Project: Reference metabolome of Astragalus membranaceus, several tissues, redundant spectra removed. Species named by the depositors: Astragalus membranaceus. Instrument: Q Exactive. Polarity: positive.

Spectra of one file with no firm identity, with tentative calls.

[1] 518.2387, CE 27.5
[518.238,59] "C27H36NO9+ precursor"
[356.186,60] "C21H26NO4+"
[206.118,100] "C12H16NO2+"
What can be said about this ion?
Best ion formula, uncertain: C27H36NO9+.

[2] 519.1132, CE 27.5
[519.113,21] "C24H23O13+ precursor"
[271.060,100] "C15H11O5+"
[114.092,5]
Identity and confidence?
[M+H]+ of C24H22O13; probably O=C(O)CC(=O)OCC1OC(Oc2cc(O)c3c(=O)cc(-c4ccc(O)cc4)oc3c2)C(O)C(O)C1O or a near isomer.

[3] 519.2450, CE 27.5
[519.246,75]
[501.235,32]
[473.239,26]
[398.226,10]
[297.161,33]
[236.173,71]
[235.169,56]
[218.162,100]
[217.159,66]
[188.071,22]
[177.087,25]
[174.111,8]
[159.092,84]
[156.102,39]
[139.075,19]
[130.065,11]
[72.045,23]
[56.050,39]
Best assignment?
Neutral losses: H2O to 501.235. Small ions: 159.092 C10H11N2+, 156.102 C8H14NO2+, 130.065 C9H8N+. Often a marker: 159.092 (tryptophan immonium); isomers are possible. No formula scored well. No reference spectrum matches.
